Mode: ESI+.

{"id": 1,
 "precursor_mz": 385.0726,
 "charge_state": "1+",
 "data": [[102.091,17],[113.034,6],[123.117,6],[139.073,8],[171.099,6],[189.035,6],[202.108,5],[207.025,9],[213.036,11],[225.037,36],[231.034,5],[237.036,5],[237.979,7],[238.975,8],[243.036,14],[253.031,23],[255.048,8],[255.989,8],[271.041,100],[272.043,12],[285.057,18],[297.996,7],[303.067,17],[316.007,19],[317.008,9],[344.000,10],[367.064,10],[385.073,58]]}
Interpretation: Mass differences fit C5H8O4 to 253.031. Fragments with one fitting formula: 123.117 C9H15+, 113.034 C4H5N2O2+, 102.091 C5H12NO+. Elutes at 22 s.

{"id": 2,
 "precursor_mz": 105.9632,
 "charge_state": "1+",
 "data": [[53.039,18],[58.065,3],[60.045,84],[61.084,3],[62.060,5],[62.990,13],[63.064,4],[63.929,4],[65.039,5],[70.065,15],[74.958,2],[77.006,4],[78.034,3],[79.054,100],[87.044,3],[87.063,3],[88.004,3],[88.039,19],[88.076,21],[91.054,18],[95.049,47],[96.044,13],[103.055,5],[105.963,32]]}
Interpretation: Unassigned. Elutes at 22 s.

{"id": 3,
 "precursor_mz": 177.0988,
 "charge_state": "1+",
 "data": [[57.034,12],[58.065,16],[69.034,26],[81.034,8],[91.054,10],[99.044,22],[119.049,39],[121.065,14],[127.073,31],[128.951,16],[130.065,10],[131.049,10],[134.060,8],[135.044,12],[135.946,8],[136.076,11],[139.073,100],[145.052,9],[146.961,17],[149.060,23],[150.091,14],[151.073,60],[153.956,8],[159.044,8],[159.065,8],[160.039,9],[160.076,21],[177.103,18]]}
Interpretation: Fragments with one fitting formula: 81.034 C5H5O+, 69.034 C4H5O+, 58.065 C3H8N+, 57.034 C3H5O+. Elutes at 38 s.

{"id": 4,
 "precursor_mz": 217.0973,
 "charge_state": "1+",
 "data": [[74.024,10,"C2H4NO2+"],[81.034,5,"C5H5O+"],[85.065,5,"C5H9O+"],[86.097,6],[99.044,6,"C5H7O2+"],[113.060,12,"C6H9O2+"],[114.091,8],[125.023,8],[130.065,7,"C9H8N+"],[130.086,12],[132.048,10],[137.060,33,"C8H9O2+"],[139.074,5],[146.060,11,"C9H8NO+"],[155.070,9],[156.102,15],[157.076,5,"C10H9N2+"],[158.060,100,"C10H8NO+"],[159.065,13],[174.114,6],[175.073,5],[175.088,8],[176.972,10],[183.065,13],[189.090,6],[194.983,5],[199.054,11],[217.101,26]]}
Interpretation: C12H13N2O2+; most likely C12H12N2O2 as [M+H]+. No structure assigned. Elutes at 55 s.

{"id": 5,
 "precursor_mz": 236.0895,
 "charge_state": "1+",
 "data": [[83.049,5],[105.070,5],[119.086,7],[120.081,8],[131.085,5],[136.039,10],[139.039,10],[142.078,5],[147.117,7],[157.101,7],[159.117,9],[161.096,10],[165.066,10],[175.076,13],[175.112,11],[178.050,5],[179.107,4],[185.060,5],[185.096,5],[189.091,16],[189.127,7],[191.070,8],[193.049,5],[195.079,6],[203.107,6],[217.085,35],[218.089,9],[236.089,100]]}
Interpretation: Ion formula C10H15NNaO4+; adduct and structure open. Another ion of the same compound would help confirm this. Elutes at 74 s.

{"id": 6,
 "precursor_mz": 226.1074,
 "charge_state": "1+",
 "data": [[55.055,11,"C4H7+"],[69.070,3,"C5H9+"],[70.065,4,"C4H8N+"],[81.070,4,"C6H9+"],[83.049,7,"C5H7O+"],[93.070,4,"C7H9+"],[101.060,19,"C5H9O2+"],[107.086,4,"C8H11+"],[113.060,5,"C6H9O2+"],[126.055,40,"C6H8NO2+"],[135.044,5,"C8H7O2+"],[138.055,3,"C7H8NO2+"],[139.039,4,"C7H7O3+"],[139.076,7,"C8H11O2+"],[151.073,22],[152.071,4,"C8H10NO2+"],[153.055,12,"C8H9O3+"],[165.055,4,"C9H9O3+"],[165.089,37],[167.070,8,"C9H11O3+"],[180.066,17,"C9H10NO3+"],[180.102,9,"C10H14NO2+"],[181.086,33,"C10H13O3+"],[184.097,8,"C9H14NO3+"],[195.099,9],[208.096,5],[209.117,17],[226.107,100,"precursor"]]}
Interpretation: C11H16NO4+; most likely C11H15NO4 as [M+H]+. No structure assigned. Elutes at 74 s.

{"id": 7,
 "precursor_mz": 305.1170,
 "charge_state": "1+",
 "data": [[69.034,4,"C4H5O+"],[95.085,3],[113.060,100,"C6H9O2+"],[114.063,9],[124.039,4,"C6H6NO2+"],[130.065,4],[137.084,3],[138.092,3],[146.060,3],[158.060,3],[165.055,2],[165.066,3],[172.040,4,"C10H6NO2+"],[175.087,2],[179.094,3],[180.102,14,"C10H14NO2+"],[190.050,3],[200.108,5],[217.134,4],[218.084,3],[246.080,25,"C10H16NO4S+"],[270.077,4],[275.021,8],[287.018,4],[287.164,7],[288.090,31,"C12H18NO5S+"],[289.094,3],[305.117,68,"precursor"]]}
Interpretation: Ion formula probably C12H21N2O5S+. Elutes at 84 s.

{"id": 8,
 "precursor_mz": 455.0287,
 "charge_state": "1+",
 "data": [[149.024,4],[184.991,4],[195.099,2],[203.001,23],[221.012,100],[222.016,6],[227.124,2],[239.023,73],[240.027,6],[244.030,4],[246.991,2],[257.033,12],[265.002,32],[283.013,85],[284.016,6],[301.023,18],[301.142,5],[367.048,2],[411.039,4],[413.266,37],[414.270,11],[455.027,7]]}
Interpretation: Candidate ion formulas, none certain: C18H15O12S+ (score 0.57, explains 79%). Assuming C18H15O12S+: main product ions: 265.002 C8H9O8S+, 221.012 C7H9O6S+, 203.001 C7H7O5S+, 184.991 C7H5O4S+. Elutes at 97 s.

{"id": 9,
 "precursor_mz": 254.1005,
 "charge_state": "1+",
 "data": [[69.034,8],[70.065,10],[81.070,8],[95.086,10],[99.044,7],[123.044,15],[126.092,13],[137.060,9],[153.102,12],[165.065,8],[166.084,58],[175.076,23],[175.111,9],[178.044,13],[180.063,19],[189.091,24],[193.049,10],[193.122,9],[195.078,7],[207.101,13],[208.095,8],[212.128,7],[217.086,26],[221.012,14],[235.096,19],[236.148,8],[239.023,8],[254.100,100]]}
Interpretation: Ion formula C10H17NNaO5+; adduct and structure open. Another ion of the same compound would help confirm this. Elutes at 99 s.

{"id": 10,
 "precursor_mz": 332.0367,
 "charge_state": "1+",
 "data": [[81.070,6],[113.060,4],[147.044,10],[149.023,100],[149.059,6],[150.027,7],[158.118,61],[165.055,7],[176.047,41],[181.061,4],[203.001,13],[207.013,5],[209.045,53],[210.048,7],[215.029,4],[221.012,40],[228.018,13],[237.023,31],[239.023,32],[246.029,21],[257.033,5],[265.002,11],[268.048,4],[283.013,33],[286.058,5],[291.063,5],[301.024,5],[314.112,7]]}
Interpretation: Fragments with one fitting formula: 81.070 C6H9+. Elutes at 104 s.

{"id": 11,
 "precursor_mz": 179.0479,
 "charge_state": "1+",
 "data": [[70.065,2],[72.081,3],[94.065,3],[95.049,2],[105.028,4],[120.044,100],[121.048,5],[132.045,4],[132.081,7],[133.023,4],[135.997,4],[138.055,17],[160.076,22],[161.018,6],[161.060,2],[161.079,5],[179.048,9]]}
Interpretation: Fragments with one fitting formula: 132.081 C9H10N+. Elutes at 109 s.

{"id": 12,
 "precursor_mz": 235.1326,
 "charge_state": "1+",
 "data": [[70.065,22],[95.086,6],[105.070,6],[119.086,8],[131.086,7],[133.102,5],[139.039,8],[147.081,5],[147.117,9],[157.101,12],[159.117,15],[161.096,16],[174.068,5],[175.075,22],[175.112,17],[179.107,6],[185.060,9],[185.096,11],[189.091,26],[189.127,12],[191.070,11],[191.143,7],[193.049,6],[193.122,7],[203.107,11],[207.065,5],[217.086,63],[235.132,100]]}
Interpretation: Mass differences fit CH4O to 203.107, CH2O2 to 189.127, C2H6O to 189.091, C2H4O2 to 175.112. Fragments with one fitting formula: 159.117 C12H15+, 157.101 C12H13+, 147.117 C11H15+, 139.039 C7H7O3+, 133.102 C10H13+, 131.086 C10H11+, 119.086 C9H11+, 105.070 C8H9+, 95.086 C7H11+, 70.065 C4H8N+. Commonly read as 70.065 (proline immonium), though other structures fit. Elutes at 115 s.

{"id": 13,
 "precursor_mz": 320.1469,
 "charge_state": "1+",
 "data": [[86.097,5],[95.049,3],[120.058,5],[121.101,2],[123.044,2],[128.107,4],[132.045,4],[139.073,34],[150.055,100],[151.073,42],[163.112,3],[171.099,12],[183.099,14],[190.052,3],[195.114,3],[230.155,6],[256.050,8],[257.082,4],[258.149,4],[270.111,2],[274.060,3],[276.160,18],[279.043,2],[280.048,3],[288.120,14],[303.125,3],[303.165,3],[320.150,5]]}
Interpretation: Candidate ion formulas, none certain: C15H23NNaO5+ (score 0.09, explains 72%). Mass differences fit CH4O to 288.120. Elutes at 137 s.

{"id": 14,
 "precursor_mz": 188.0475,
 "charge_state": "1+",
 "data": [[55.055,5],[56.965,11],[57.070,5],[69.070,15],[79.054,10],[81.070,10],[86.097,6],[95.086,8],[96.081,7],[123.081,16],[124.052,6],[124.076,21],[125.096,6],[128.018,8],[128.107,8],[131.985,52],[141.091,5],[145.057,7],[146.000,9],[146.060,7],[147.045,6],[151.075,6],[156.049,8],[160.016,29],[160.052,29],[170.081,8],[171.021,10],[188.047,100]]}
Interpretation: Candidate ion formulas, none certain: C8H11ClNO2+ (score 0.14, explains 72%). Mass differences fit NH3 to 171.021, CO to 160.052, C2H4 to 160.016, C4H8 to 131.985. Fragments with one fitting formula: 124.076 C7H10NO+, 123.081 C8H11O+, 96.081 C6H10N+, 95.086 C7H11+, 81.070 C6H9+, 79.054 C6H7+, 69.070 C5H9+, 57.070 C4H9+, 55.055 C4H7+. Elutes at 148 s.

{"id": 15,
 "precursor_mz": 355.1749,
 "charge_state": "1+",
 "data": [[72.081,49],[114.091,100],[123.044,31,"C7H7O2+"],[125.060,27,"C7H9O2+"],[141.055,30,"C7H9O3+"],[142.086,30],[143.070,25,"C7H11O3+"],[149.096,27,"C10H13O+"],[150.055,35],[152.071,26],[161.060,41,"C10H9O2+"],[161.096,31,"C11H13O+"],[163.075,41,"C10H11O2+"],[169.049,24,"C8H9O4+"],[177.091,40,"C11H13O2+"],[179.107,32,"C11H15O2+"],[180.102,27],[195.102,44,"C11H15O3+"],[208.097,24],[226.108,35],[259.133,38,"C16H19O3+"],[277.144,26,"C16H21O4+"],[283.133,28,"C18H19O3+"],[301.144,51,"C18H21O4+"],[315.131,24],[319.155,52,"C18H23O5+"],[337.164,70,"C18H25O6+"],[355.175,100,"precursor"]]}
Interpretation: Ion formula probably C18H27O7+. Elutes at 163 s.

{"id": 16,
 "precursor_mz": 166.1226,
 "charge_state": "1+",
 "data": [[67.054,19,"C5H7+"],[79.054,27,"C6H7+"],[81.070,77,"C6H9+"],[84.960,100],[93.070,26,"C7H9+"],[95.086,9,"C7H11+"],[97.065,9,"C6H9O+"],[102.970,25],[105.070,5,"C8H9+"],[107.086,46,"C8H11+"],[111.044,8],[120.044,32],[120.081,80,"C8H10N+"],[120.981,10],[121.065,7,"C8H9O+"],[121.101,47],[123.081,11,"C8H11O+"],[123.117,98,"C9H15+"],[124.076,6,"C7H10NO+"],[124.120,7],[125.060,26],[125.986,5],[131.086,6,"C10H11+"],[143.997,9],[147.081,5],[148.039,20],[149.096,26,"C10H13O+"],[166.123,76,"precursor"]]}
Interpretation: Ion formula C10H16NO+; adduct and structure open. Elutes at 167 s.

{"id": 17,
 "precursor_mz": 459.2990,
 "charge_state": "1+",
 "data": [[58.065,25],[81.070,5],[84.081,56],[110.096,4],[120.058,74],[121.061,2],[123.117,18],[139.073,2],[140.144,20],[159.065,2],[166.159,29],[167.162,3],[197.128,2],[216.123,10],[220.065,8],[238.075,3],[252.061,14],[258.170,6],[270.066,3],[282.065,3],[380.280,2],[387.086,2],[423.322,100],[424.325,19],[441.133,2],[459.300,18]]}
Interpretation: Mass differences fit HCl to 423.322. Fragments with one fitting formula: 166.159 C11H20N+, 140.144 C9H18N+, 123.117 C9H15+, 84.081 C5H10N+, 81.070 C6H9+, 58.065 C3H8N+. Commonly read as 84.081 (lysine or pipecolate immonium), though other structures fit. Elutes at 168 s.

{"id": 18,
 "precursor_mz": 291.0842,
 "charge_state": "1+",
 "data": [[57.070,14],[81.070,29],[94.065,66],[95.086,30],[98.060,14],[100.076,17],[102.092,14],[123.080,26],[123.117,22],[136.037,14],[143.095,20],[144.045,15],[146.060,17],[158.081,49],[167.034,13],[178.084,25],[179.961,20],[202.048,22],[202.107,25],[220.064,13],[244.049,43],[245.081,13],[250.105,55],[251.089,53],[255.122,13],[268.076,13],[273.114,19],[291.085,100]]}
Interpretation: Ion formula probably C13H16NaO6+. Another ion of the same compound would help confirm this. Elutes at 169 s.

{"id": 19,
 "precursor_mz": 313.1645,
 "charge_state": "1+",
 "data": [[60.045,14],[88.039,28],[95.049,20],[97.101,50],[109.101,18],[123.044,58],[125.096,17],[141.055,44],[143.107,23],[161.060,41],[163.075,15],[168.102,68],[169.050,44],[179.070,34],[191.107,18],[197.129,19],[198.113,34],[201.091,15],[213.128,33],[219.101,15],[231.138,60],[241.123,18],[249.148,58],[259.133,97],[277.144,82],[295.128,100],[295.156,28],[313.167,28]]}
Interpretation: Mass differences fit 2 H2O to 277.144, 3 H2O to 259.133, CH2O2 + H2O to 249.148. Fragments with one fitting formula: 169.050 C8H9O4+, 143.107 C8H15O2+, 141.055 C7H9O3+, 125.096 C8H13O+, 123.044 C7H7O2+, 109.101 C8H13+, 97.101 C7H13+, 95.049 C6H7O+, 88.039 C3H6NO2+, 60.045 C2H6NO+. Elutes at 174 s.

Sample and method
Organism: Alternaria
Acquired on: Q Exactive
Preparation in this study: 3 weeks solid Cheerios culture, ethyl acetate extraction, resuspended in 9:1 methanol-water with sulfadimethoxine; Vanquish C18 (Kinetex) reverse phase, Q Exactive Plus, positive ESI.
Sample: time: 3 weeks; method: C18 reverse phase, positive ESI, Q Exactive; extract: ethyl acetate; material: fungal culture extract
Study: Chemical and Genetic Fungal Diversity
